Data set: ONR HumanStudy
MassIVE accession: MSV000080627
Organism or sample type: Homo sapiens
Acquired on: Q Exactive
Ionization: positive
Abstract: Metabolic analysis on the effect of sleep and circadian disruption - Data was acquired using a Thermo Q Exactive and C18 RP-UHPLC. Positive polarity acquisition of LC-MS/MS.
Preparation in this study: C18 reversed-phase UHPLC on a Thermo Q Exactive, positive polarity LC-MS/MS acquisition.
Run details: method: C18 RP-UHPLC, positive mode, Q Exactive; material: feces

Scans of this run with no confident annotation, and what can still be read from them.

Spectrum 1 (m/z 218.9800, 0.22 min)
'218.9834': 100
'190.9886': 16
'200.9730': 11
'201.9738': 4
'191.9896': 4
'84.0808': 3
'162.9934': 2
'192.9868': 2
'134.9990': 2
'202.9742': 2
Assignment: Reads as iron adduct ion (FeC9H9NS+). This scan alone may not settle the call. (p = 0.89)

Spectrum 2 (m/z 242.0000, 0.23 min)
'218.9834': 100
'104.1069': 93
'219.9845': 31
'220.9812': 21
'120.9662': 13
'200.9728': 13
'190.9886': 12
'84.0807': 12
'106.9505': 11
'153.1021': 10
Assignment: Reads as inorganic or metal-containing ion. (p = 0.80)

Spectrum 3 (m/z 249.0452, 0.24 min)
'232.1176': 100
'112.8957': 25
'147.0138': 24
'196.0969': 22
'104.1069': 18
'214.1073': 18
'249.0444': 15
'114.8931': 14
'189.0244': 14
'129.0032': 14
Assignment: Neutral losses: C2H4O2 to 189.0244.

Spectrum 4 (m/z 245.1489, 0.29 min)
'245.1489': 100 precursor
'132.0767': 10
'186.0874': 10
'70.0653': 10 C4H8N+ (C7H13NO4 lost)
'100.0755': 8 C5H10NO+ (C6H11NO3 lost)
'104.1068': 6 C5H14NO+ (C6H7NO3 lost)
'60.0811': 5 C3H10N+ (C8H11NO4 lost)
'140.0723': 4
'112.0504': 4
'84.0807': 4 C5H10N+ (C6H11NO4 lost)
Assignment: Composition C11H21N2O4+; not identified further. (p = 0.99)

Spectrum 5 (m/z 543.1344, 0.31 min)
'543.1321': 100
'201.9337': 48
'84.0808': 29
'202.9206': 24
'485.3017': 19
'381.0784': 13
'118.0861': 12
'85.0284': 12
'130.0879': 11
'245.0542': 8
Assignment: Fragments with one fitting formula: 118.0861 C5H12NO2+, 85.0284 C4H5O2+, 84.0808 C5H10N+. Commonly read as 84.0808 (lysine or pipecolate immonium), though other structures fit.

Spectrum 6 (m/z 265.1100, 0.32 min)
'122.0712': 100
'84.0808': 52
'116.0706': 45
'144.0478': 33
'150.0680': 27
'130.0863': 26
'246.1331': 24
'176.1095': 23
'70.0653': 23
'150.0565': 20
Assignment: Fragments with one fitting formula: 84.0808 C5H10N+, 70.0653 C4H8N+. Commonly read as 84.0808 (lysine or pipecolate immonium), 70.0653 (proline immonium), though other structures fit.

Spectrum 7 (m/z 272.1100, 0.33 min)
'171.0762': 100
'84.0807': 95 C5H10N+ (C5H9NaO6 lost)
'56.0499': 88 C3H6N+
'255.0966': 48
'130.0863': 46 C6H12NO2+ (C4H7NaO4 lost)
'70.0653': 39 C4H8N+
'116.0705': 33 C5H10NO2+ (C5H9NaO4 lost)
'130.0499': 33 C5H8NO3+ (C5H11NaO3 lost)
'153.0657': 31
'97.0283': 24 C5H5O2+ (C5H14NNaO4 lost)
Assignment: Ion formula probably C10H19NNaO6+. This ion alone may not settle the call. (p = 0.53)

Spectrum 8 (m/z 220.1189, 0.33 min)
'220.1190': 100 precursor
'148.0617': 19 C6H6N5+ (*CNc1nc[nH]c2ncnc1-2)
'136.0618': 3 C5H6N5+ protonated adenine
'74.0601': 3 C3H8NO+ (C7H6N4 lost)
'202.1086': 3 C10H12N5+ (H2O lost)
'85.0283': 2
'86.0963': 1
'160.0612': 1 C7H6N5+ (C3H8O lost)
'84.0807': 1 C5H10N+ (C5H4N4O lost)
'149.0664': 1
Assignment: [M+H]+ of C10H13N5O, probably Zeatin, CC(=CCNc1nc[nH]c2ncnc1-2)CO. Class: Imidazopyrimidines. (p = 0.88).
Possible structures for C10H13N5O [M+H]+ (probability): Zeatin, CC(=CCNc1nc[nH]c2ncnc1-2)CO: 0.88; not listed: 0.12
